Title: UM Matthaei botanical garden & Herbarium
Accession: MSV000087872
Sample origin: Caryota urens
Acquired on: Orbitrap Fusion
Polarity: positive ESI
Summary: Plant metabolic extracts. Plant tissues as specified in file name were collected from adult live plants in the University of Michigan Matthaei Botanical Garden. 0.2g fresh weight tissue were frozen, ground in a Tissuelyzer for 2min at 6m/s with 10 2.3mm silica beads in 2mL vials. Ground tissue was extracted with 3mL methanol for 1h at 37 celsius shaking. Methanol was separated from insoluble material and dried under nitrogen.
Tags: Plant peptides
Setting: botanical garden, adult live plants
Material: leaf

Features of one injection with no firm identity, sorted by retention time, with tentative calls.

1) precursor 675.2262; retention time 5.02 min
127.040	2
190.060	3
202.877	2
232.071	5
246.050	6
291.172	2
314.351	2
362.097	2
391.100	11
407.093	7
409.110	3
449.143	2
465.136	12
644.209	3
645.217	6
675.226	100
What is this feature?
Ion formula probably C31H40NaO15+.
Annotated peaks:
127.040 C6H7O3+
190.060 C9H11NaO3+•
232.071 C11H13NaO4+•
246.050 C11H11NaO5+•
291.172 C19H24NaO+
362.097 C16H19NaO8+•
391.100 C17H20NaO9+
407.093 C17H20NaO10+
409.110 C17H22NaO10+
465.136 C20H26NaO11+
644.209 C30H37NaO14+•
645.217 C30H38NaO14+ loss of CH2O
675.226 precursor

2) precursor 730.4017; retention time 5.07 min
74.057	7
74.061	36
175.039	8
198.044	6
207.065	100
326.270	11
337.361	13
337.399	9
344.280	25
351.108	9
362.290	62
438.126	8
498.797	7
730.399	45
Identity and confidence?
Tentative formulas, best first: C36H60NO14+, score 0.59. Assuming C36H60NO14+: peaks explained: 438.126 C16H24NO13+, 362.290 C19H40NO5+, 351.108 C17H19O8+, 344.280 C19H38NO4+, 326.270 C19H36NO3+, 207.065 C11H11O4+, 175.039 C10H7O3+. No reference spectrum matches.

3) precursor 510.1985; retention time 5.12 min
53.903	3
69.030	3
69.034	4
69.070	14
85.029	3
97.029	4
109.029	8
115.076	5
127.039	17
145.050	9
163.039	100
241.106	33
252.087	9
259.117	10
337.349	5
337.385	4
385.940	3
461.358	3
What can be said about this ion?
Ion formula probably C24H32NO11+.
Annotated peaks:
69.070 C5H9+
109.029 C6H5O2+
115.076 C6H11O2+
127.039 C6H7O3+
145.050 C6H9O4+
163.039 C9H7O3+
241.106 C12H17O5+
252.087 C12H14NO5+
259.117 C12H19O6+

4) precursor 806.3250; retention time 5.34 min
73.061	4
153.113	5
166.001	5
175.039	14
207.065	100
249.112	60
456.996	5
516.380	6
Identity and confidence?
Ion C39H52NO17+, likely [M+NH4]+ of C39H48O17; structure open.
Structure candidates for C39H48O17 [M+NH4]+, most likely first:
0.22 COc1cc(C=CC(=O)OCC2OC(OCC3C(CO)Cc4cc(OC)c(O)c(OC)c4C3c3cc(OC)c(O)c(OC)c3)C(O)C(O)C2O)cc(OC)c1O
0.10 COc1cc(C=CC(=O)OCC2OC(OCC3C(OC)Cc4cc(OC)c(O)c(OC)c4C3c3cc(OC)c(O)c(OC)c3)C(O)C(O)C2O)cc(OC)c1O
0.07 COc1cc(C=CC(=O)OCC2OC(OCC3C(Cc4cc(OC)c(O)c(OC)c4)COC3c3cc(OC)c(O)c(OC)c3)C(O)C(O)C2O)cc(OC)c1O
0.61 something else
Annotated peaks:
175.039 C10H7O3+
207.065 C11H11O4+
249.112 C14H17O4+

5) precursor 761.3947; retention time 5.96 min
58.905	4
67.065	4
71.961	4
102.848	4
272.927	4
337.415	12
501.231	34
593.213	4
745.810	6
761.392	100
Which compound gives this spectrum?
Ion formula probably C41H59O13+. The selected precursor is its M+2 isotope peak.

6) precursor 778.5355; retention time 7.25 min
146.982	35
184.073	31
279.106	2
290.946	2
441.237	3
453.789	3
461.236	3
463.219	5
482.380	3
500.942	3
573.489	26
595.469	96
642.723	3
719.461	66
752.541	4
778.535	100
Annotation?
Ion formula probably C42H78NNaO8P+. Class: Glycerophospholipids.
Annotated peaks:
146.982 C2H5NaO4P+
719.461 C39H69NaO8P+ loss of C3H9N
778.535 precursor

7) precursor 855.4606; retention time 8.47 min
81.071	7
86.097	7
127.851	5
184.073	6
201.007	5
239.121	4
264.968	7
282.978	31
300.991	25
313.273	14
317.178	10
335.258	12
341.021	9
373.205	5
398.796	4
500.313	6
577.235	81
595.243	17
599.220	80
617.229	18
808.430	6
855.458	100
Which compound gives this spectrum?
Fragments with one fitting formula: 86.097 C5H12N+, 81.071 C6H9+. No confident formula. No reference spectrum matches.
